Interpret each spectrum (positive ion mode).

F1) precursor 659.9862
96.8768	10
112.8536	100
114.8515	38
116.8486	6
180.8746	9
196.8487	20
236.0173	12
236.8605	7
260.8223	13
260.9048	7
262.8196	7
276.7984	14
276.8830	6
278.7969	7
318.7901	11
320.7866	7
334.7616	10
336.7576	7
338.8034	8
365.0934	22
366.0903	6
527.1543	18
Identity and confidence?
Reads as inorganic or metal-containing ion. (p = 0.80). RT = 0.2 min

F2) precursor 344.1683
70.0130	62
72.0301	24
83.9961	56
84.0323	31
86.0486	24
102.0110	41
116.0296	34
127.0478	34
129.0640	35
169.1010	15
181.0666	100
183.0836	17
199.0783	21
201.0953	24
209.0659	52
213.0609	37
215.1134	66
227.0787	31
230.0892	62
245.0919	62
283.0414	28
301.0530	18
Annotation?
Small ions: 169.1010 C13H13+. No confident formula. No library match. RT = 0.6 min

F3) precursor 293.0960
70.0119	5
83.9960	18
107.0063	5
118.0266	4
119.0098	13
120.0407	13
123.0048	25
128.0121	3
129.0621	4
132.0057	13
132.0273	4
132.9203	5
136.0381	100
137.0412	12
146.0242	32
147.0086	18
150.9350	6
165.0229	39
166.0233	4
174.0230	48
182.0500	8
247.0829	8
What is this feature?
No confident formula. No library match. RT = 0.9 min

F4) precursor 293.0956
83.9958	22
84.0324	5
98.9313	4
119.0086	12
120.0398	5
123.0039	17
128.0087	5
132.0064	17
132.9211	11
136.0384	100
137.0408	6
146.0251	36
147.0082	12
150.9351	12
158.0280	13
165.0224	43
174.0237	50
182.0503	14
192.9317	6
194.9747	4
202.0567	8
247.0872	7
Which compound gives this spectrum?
No confident formula. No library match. RT = 1.0 min

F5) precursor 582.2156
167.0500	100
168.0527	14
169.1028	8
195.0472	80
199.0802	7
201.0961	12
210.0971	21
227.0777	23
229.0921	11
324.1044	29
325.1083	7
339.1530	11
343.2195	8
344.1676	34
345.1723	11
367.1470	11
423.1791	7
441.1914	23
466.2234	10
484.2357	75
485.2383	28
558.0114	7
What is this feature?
Mass differences fit H3PO4 to 484.2357, C2H8NO4P to 441.1914. No confident formula. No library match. RT = 1.2 min

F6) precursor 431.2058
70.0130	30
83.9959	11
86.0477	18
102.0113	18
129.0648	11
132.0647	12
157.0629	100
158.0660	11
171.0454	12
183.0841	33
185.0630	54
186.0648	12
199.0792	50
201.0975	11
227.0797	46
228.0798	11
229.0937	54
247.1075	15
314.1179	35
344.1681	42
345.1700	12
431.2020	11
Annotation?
Small ions: 132.0647 C5H10NO3+. No confident formula. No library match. RT = 0.9 min

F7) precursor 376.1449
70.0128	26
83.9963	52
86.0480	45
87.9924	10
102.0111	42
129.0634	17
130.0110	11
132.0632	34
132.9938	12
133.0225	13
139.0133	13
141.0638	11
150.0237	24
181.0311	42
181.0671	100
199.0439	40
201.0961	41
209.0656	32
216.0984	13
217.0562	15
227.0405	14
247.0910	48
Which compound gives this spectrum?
Small ions: 139.0133 C5H3N2O3+. Candidate ion formulas, none certain: C17H22N5O3S+, score 0.14. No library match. RT = 0.8 min

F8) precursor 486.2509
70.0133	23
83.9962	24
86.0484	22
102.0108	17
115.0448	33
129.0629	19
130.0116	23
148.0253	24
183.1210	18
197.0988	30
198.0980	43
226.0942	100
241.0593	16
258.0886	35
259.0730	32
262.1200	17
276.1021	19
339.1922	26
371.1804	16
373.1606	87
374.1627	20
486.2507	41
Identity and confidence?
No confident formula. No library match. RT = 1.3 min

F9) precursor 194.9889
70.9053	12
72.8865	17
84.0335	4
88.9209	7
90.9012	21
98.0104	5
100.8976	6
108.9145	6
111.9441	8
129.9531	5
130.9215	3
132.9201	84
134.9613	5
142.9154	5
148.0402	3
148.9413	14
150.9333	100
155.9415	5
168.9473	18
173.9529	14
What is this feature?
Reads as inorganic or metal-containing ion. (p = 0.80). RT = 1.3 min

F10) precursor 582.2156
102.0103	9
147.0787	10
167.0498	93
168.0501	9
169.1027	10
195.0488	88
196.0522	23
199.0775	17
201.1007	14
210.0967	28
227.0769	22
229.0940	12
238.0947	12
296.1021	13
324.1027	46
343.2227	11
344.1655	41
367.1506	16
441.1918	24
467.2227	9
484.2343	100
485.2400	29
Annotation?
Mass differences fit H3PO4 to 484.2343, C2H8NO4P to 441.1918. No confident formula. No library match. RT = 1.2 min

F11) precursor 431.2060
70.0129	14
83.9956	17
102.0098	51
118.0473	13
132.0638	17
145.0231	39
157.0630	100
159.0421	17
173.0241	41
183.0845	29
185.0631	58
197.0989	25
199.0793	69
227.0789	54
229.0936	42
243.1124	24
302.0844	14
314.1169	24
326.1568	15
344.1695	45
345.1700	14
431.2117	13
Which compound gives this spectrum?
No confident formula. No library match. RT = 1.0 min

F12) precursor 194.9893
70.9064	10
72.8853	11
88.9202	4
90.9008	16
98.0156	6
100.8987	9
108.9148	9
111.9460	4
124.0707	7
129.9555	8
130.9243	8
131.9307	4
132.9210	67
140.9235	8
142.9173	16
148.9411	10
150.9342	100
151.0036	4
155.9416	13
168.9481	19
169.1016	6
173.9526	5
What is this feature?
Reads as inorganic or metal-containing ion. (p = 0.80). RT = 1.4 min

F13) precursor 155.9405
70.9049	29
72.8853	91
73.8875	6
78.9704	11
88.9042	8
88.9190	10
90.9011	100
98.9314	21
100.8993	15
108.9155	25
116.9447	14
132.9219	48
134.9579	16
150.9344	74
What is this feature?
Reads as inorganic or metal-containing ion. (p = 0.80). RT = 0.2 min

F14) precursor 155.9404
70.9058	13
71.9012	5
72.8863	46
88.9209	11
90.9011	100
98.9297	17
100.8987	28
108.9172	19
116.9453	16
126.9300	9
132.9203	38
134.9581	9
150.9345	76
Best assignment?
Reads as inorganic or metal-containing ion. (p = 0.80). RT = 0.1 min

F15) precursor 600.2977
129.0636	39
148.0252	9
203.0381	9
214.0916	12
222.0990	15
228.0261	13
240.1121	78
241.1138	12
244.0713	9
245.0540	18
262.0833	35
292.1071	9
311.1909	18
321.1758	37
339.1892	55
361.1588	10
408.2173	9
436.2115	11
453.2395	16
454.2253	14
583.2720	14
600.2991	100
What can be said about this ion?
Mass differences fit NH3 to 583.2720. No confident formula. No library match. RT = 0.7 min

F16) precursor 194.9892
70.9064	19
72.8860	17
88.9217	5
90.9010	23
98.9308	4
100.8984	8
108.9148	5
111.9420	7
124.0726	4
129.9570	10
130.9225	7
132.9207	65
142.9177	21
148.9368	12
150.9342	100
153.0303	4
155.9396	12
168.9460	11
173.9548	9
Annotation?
Reads as inorganic or metal-containing ion. (p = 0.80). RT = 0.1 min

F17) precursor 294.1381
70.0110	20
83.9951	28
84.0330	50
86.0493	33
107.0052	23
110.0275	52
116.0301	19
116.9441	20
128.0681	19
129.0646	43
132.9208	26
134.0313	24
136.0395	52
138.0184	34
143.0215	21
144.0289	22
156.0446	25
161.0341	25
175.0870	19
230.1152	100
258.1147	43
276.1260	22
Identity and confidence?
Mass differences fit H2O to 276.1260, 2 H2O to 258.1147. No confident formula. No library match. RT = 0.4 min

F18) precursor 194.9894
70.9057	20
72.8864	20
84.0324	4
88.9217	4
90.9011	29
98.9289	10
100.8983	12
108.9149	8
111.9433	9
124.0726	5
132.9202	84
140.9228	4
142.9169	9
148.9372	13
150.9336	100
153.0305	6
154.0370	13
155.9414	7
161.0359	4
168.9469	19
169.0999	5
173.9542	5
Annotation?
Reads as inorganic or metal-containing ion. (p = 0.80). RT = 1.4 min

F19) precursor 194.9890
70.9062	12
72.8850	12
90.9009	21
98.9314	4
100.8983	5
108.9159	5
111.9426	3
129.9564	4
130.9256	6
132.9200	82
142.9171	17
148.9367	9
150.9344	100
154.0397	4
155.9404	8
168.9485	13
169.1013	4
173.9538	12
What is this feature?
Reads as inorganic or metal-containing ion. (p = 0.80). RT = 0.1 min

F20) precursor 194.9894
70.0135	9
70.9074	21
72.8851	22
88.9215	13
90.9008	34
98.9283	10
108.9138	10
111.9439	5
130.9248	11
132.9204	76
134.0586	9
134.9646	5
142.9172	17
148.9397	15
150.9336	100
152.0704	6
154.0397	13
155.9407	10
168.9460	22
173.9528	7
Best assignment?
Reads as inorganic or metal-containing ion. (p = 0.80). RT = 1.3 min

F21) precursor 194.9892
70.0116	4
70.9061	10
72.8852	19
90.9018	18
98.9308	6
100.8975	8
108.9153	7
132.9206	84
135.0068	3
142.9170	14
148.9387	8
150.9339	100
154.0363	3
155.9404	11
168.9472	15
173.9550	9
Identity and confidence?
Reads as inorganic or metal-containing ion. (p = 0.80). RT = 0.1 min

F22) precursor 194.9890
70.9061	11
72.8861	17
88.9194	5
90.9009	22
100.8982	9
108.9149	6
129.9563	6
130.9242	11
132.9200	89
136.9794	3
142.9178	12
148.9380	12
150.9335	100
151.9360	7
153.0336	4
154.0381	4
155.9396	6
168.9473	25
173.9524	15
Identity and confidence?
Reads as inorganic or metal-containing ion. (p = 0.80). RT = 0.1 min

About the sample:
Species: Pseudomonas fluorescens
Instrument: impact HD
Strain: DSM 106121
Extract: water
Setting: growth temperature 30 C
Medium: DSMZ medium 830
Dataset: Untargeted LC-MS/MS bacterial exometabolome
